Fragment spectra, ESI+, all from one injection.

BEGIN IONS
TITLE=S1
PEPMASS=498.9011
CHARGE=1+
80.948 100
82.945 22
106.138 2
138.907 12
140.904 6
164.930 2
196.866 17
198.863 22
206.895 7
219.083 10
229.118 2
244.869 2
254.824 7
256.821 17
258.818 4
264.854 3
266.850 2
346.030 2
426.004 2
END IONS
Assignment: Likely inorganic or metal-containing ion. Observed at 0.5 min.

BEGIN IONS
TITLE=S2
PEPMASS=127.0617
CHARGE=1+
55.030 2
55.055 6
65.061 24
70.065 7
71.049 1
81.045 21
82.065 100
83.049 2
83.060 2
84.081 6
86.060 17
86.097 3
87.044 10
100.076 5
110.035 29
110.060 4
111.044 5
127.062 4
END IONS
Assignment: C4H7N4O+; most likely C4H6N4O as [M+H]+. No structure assigned. Some main peaks are unassigned, so the spectrum may be mixed. Observed at 0.5 min.

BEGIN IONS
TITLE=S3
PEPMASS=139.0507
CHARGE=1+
56.965 1
81.045 1
93.045 6 C5H5N2+ loss of CH2O2
95.060 12 C5H7N2+ loss of CO2
97.040 1
98.984 77
116.995 1
121.040 71 C6H5N2O+ loss of H2O
122.043 4
122.060 1
122.072 1
139.051 100 C6H7N2O2+ (precursor)
END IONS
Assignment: Composition C6H7N2O2+; not identified further. This scan alone may not settle the call. Observed at 0.6 min.

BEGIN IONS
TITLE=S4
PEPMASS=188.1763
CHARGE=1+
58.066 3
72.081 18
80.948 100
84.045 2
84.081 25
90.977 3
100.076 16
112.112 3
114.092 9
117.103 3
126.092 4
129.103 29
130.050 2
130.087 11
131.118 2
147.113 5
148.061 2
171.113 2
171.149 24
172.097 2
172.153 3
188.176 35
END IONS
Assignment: C9H22N3O+; most likely C9H21N3O as [M+H]+. No structure assigned. Observed at 0.5 min.

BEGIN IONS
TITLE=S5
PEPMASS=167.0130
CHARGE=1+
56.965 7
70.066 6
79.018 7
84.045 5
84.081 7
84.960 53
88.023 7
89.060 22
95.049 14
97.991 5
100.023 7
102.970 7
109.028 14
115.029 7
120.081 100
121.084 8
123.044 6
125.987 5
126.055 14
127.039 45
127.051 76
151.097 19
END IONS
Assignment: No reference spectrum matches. No confident formula. Observed at 0.9 min.

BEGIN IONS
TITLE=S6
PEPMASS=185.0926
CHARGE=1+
60.045 19 C2H6NO+
70.065 79 C4H8N+
84.045 4 C4H6NO+
84.960 42
86.097 21 C5H12N+ loss of C3HNO3
98.060 7 C5H8NO+ loss of C3H5NO2
99.044 15 C5H7O2+ loss of C3H6N2O
100.023 11
102.970 10
109.029 15 C6H5O2+ loss of C2H8N2O
110.018 15
119.024 12
125.987 6
127.039 9 C6H7O3+ loss of C2H6N2
133.034 13
139.087 19 C7H11N2O+ loss of CH2O2
143.997 18
144.066 4 C6H10NO3+ loss of C2H3N
145.050 14
157.097 34 C7H13N2O2+ loss of CO
167.082 8 C8H11N2O2+ loss of H2O
185.093 100 C8H13N2O3+ (precursor)
END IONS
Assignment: C8H13N2O3+; most likely C8H12N2O3 as [M+H]+. No structure assigned. Observed at 0.8 min.

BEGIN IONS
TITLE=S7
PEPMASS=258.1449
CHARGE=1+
80.948 38
82.945 25
84.045 17 C4H6NO+
84.081 70 C5H10N+
129.103 71 C6H13N2O+
130.087 17 C6H12NO2+
142.948 16
147.113 11 C6H15N2O2+
154.942 8
162.050 15 C4H8N3O4+ loss of C7H12
164.930 77
172.953 17
195.114 12 C10H15N2O2+ loss of CH5NO2
195.969 9
199.991 13
200.041 7
213.124 14 C10H17N2O3+ loss of CH3NO
222.889 10
223.108 10 C11H15N2O3+ loss of H2O + NH3
240.135 14 C11H18N3O3+ loss of H2O
241.118 20 C11H17N2O4+ loss of NH3
258.145 100 C11H20N3O4+ (precursor)
END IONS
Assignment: Composition C11H20N3O4+; not identified further. Likely class: Carboxylic acids and derivatives. Observed at 0.5 min.

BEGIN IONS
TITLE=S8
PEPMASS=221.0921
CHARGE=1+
94.065 3
130.066 35 C9H8N+ loss of C2H5NO3
131.069 4
132.045 13 C8H6NO+ loss of C3H7NO2
133.048 1
136.076 4
148.076 2
157.076 53 C10H9N2+ loss of CH2O2 + H2O
158.060 57 C10H8NO+ loss of CH5NO2
159.063 6
165.055 3
175.087 100 C10H11N2O+ loss of CH2O2
176.071 2
176.090 11
181.026 2
182.082 2
185.071 2
186.055 2
203.082 59 C11H11N2O2+ loss of H2O
204.066 3
204.085 8
221.092 8 C11H13N2O3+ (precursor)
END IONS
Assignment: Tentatively Oxindolylalanine, NC(CC1C(=O)Nc2ccccc21)C(=O)O (C11H12N2O3, [M+H]+). Observed at 0.8 min.
Ranked candidates for C11H12N2O3 [M+H]+: Oxindolylalanine, NC(CC1C(=O)Nc2ccccc21)C(=O)O: 0.53 | O=C(O)C1CC2c3ccccc3NOC2N1: 0.04 | 2-(3-amino-2-oxo-3,4-dihydro-1H-quinolin-4-yl)acetic acid, NC1C(=O)Nc2ccccc2C1CC(=O)O: 0.04 | O=C(O)C1CC2(O)c3ccccc3NC2N1: 0.03 | not listed: 0.36

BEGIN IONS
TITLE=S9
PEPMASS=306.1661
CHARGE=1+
60.045 10 C2H6NO+
70.029 6 C3H4NO+
70.065 14 C4H8N+
84.081 10 C5H10N+
86.097 38 C5H12N+
87.055 9 C3H7N2O+
104.053 7
110.071 5 C5H8N3+
112.051 15 C4H6N3O+
116.071 6 C5H10NO2+
128.107 5 C7H14NO+
129.102 10 C6H13N2O+
136.062 7
150.059 8
171.077 6 C7H11N2O3+
172.953 2
173.129 100 C8H17N2O2+
174.132 10
201.124 19 C9H17N2O3+
219.080 3
265.085 8
288.155 5 C12H22N3O5+ loss of H2O
END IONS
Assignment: C12H24N3O6+; most likely C12H23N3O6 as [M+H]+. No structure assigned. Likely class: Polypeptides. Observed at 0.9 min.
Ranked candidates for C12H23N3O6 [M+H]+: Ser-Leu-Ser, CC(C)CC(NC(=O)C(N)CO)C(=O)NC(CO)C(=O)O: 0.16 | Ser-Ile-Ser, CCC(C)C(NC(=O)C(N)CO)C(=O)NC(CO)C(=O)O: 0.04 | not listed: 0.80

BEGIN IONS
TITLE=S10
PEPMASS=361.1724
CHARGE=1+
70.065 6 C4H8N+
72.081 41 C4H10N+
84.045 12 C4H6NO+
84.081 12 C5H10N+
86.097 18 C5H12N+
88.039 8 C3H6NO2+
102.055 9 C4H8NO2+
127.087 8 C6H11N2O+
129.103 16 C6H13N2O+
130.050 11 C5H8NO3+
132.102 6 C6H14NO2+
133.061 27 C4H9N2O3+
142.087 6 C7H12NO2+
148.061 31 C5H10NO4+
187.108 100 C8H15N2O3+
197.093 6 C9H13N2O3+
201.124 10 C9H17N2O3+
205.082 10 C7H13N2O5+
215.103 16 C9H15N2O4+
229.119 6 C10H17N2O4+
244.093 13 C9H14N3O5+
265.085 7
END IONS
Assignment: C14H25N4O7+; most likely C14H24N4O7 as [M+H]+. No structure assigned. Observed at 0.8 min.

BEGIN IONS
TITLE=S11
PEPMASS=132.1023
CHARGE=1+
68.050 17 C4H6N+ loss of C2H8O2
69.070 4
70.013 1
70.065 32 C4H8N+ loss of C2H6O2
74.024 11 C2H4NO2+ loss of C4H10
79.018 6
86.060 74 C4H8NO+ loss of C2H6O
86.097 100 C5H12N+ loss of CH2O2
87.055 6
87.064 3
87.100 6
88.022 4
88.024 2
88.039 4
90.055 2
90.977 6
100.011 1
114.055 4
115.087 3
116.035 2
116.071 19 C5H10NO2+ loss of CH4
132.102 3 C6H14NO2+ (precursor)
END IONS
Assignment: Tentatively Leucine, CC(C)CC(N)C(=O)O or a related isomer (C6H13NO2, [M+H]+). Likely class: Carboxylic acids and derivatives. Observed at 0.5 min.
Ranked candidates for C6H13NO2 [M+H]+: Leucine, CC(C)CC(N)C(=O)O: 0.55 | Isoleucine, CCC(C)C(N)C(=O)O: 0.04 | not listed: 0.41

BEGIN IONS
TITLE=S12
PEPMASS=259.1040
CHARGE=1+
57.034 2
73.029 2
84.045 27 C4H6NO+
84.081 2
85.029 2
86.097 2
97.029 2
110.035 38 C4H4N3O+
111.038 1
115.039 2
127.062 65 C4H7N4O+
128.046 37 C4H6N3O2+
129.049 1
130.050 100 C5H8NO3+
131.054 6
133.050 3
147.077 1
152.046 1
206.057 1
224.067 2
242.077 2
259.104 2 C9H15N4O5+ (precursor)
END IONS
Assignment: Likely Acadesine, NC(=O)c1ncn(C2OC(CO)C(O)C2O)c1N or a close isomer (C9H14N4O5, [M+H]+). Observed at 0.6 min.
Ranked candidates for C9H14N4O5 [M+H]+: Acadesine, NC(=O)c1ncn(C2OC(CO)C(O)C2O)c1N: 0.33 | not listed: 0.67

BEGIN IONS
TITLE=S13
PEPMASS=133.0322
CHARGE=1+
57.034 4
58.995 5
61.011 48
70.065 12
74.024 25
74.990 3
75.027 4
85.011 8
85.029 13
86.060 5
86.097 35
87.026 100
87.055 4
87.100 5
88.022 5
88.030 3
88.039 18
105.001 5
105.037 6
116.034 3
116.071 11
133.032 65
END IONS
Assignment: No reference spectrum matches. No confident formula. Mass differences fit CH2O2 to 87.026, CH4S to 85.029. Low-mass fragments fit 85.029 C4H5O2+. Observed at 0.6 min.

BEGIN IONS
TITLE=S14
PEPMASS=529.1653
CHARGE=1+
56.050 2
70.029 25 C3H4NO+
70.065 2
72.081 2
74.024 3
84.081 8 C5H10N+
102.055 2
104.053 21 C4H10NS+
133.032 15 C5H9O2S+
141.103 5 C7H13N2O+
144.066 2
147.076 2
150.059 47 C5H12NO2S+
154.050 2
171.077 48 C7H11N2O3+
172.080 2
217.082 2
219.080 25
220.083 2
247.075 5
265.085 100
266.089 10
END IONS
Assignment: Ion formula probably C18H33N4O10S2+. Another ion of the same compound would help confirm this. Observed at 0.8 min.

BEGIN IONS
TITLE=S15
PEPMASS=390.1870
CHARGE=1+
84.045 13 C4H6NO+
86.097 73 C5H12N+
87.100 4
102.055 1
130.050 6 C5H8NO3+
132.102 100 C6H14NO2+
133.106 7
148.061 4
195.077 1
213.088 1
223.071 2
241.082 10 C10H13N2O5+
242.086 1
259.093 15 C10H15N2O6+
260.096 2
END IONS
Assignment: Tentatively Glu-Glu-Ile, CCC(C)C(NC(=O)C(CCC(=O)O)NC(=O)C(N)CCC(=O)O)C(=O)O or a related isomer (C16H27N3O8, [M+H]+). Observed at 0.7 min.
Ranked candidates for C16H27N3O8 [M+H]+: Glu-Glu-Ile, CCC(C)C(NC(=O)C(CCC(=O)O)NC(=O)C(N)CCC(=O)O)C(=O)O: 0.30 | Glu-Glu-Leu, CC(C)CC(NC(=O)C(CCC(=O)O)NC(=O)C(N)CCC(=O)O)C(=O)O: 0.10 | Glu-Ile-Glu, CCC(C)C(NC(=O)C(N)CCC(=O)O)C(=O)NC(CCC(=O)O)C(=O)O: 0.03 | not listed: 0.57

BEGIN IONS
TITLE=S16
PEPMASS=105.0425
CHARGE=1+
58.066 2
60.081 23
61.085 1
64.016 100 C2H3NNa+ loss of C2H3N
65.019 3
END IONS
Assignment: Ion formula probably C4H6N2Na+. This scan alone may not settle the call. Observed at 0.5 min.

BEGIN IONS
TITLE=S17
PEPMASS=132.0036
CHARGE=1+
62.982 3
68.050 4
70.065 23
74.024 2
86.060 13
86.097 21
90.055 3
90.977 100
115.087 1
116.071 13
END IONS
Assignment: Probably not a sample metabolite as such: salt cluster ion, C3H4NO2Na2+. Observed at 0.5 min.

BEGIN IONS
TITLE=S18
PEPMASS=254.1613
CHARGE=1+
70.065 3 C4H8N+
97.076 1
98.060 2
125.071 2 C6H9N2O+
166.134 4 C9H16N3+ loss of C2H4N2O2
167.118 9 C9H15N2O+ loss of C2H5N3O
168.121 1
185.104 1
194.129 40 C10H16N3O+ loss of CH4N2O
195.113 45 C10H15N2O2+ loss of CH5N3
196.117 5
209.140 1
212.139 1
215.139 1
220.108 3
237.135 5 C11H17N4O2+ loss of NH3
238.139 1
254.161 100 C11H20N5O2+ (precursor)
END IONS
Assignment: Tentatively Verpacamide A, NC(N)=NCCCC1NC(=O)C2CCCN2C1=O or a related isomer (C11H19N5O2, [M+H]+). Likely class: Carboxylic acids and derivatives. Observed at 0.8 min.
Ranked candidates for C11H19N5O2 [M+H]+: Verpacamide A, NC(N)=NCCCC1NC(=O)C2CCCN2C1=O: 0.59 | not listed: 0.41

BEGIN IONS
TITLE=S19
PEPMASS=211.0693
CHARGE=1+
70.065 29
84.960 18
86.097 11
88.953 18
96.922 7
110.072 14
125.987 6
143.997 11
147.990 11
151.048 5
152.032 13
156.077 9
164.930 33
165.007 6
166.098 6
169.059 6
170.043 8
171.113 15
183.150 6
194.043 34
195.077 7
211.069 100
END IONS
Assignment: Ion formula probably C7H12N2NaO4+. Observed at 0.6 min.

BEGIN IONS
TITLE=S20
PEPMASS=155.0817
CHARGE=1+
51.058 3
56.050 1 C3H6N+ loss of C4H5NO2
56.965 1
70.065 16 C4H8N+ loss of C3H3NO2
74.060 1 C3H8NO+ loss of C4H3NO
82.065 4 C5H8N+ loss of C2H3NO2
86.097 1
95.060 2 C5H7N2+ loss of C2H4O2
98.060 1 C5H8NO+ loss of C2H3NO
99.092 3 C5H11N2+ loss of C2O2
110.072 24
113.964 3
114.055 2 C5H8NO2+ loss of C2H3N
114.092 6
115.039 2
115.087 2
116.071 8 C5H10NO2+ loss of C2HN
127.087 14 C6H11N2O+ loss of CO
128.090 1
131.975 1
137.072 3 C7H9N2O+ loss of H2O
155.082 100 C7H11N2O2+ (precursor)
END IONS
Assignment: Composition C7H11N2O2+; not identified further. Observed at 0.8 min.
Ranked candidates: Cyclo-prolylglycine, O=C1NCC(=O)N2CCCC12 as [M+H]+: 0.38 | Glycyl-L-proline, NCC(=O)N1CCCC1C(=O)O as [M+H-H2O]+: 0.08 | not listed: 0.54

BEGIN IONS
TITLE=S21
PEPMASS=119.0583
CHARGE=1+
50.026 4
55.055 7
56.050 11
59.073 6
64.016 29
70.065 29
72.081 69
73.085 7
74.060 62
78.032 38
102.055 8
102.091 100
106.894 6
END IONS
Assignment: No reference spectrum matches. No confident formula. Low-mass fragments fit 102.055 C4H8NO2+, 74.060 C3H8NO+, 70.065 C4H8N+, 56.050 C3H6N+, 55.055 C4H7+. Commonly read as 70.065 (proline immonium), though other structures fit. Observed at 0.5 min.

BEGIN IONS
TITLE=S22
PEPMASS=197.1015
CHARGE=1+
74.931 2
80.948 56
82.945 10
95.060 3
96.922 2
98.919 2
110.071 100 C5H8N3+ loss of CH6NNaO2
115.958 1
128.020 3
133.969 2
134.072 1
137.069 8 C5H10N2NaO+ loss of CH4N2O
138.053 9 C5H9NNaO2+ loss of CH5N3
138.907 1
151.979 1
152.082 53
156.077 54 C6H10N3O2+ loss of H4NNa
162.064 3
179.091 18 C6H12N4NaO+ loss of H2O
180.077 14
197.102 5 C6H14N4NaO2+ (precursor)
END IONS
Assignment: C6H14N4NaO2+; most likely C6H14N4O2 as [M+Na]+. No structure assigned. Observed at 0.5 min.
Ranked candidates for C6H14N4O2 [M+Na]+: Arginine, NC(N)=NCCCC(N)C(=O)O: 0.28 | not listed: 0.72

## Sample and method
Organism or sample type: Staphylococcus aureus
Mass spectrometer: Q Exactive
Preparation in this study: Culture supernatant sampled every 30 min; reverse-phase C18 LC-MS/MS on a Q Exactive, electrospray positive mode.
Method: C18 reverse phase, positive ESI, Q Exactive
Material: culture supernatant
Medium: RPMI + 10% LB
Time: 210 min
Strain: USA300
Title: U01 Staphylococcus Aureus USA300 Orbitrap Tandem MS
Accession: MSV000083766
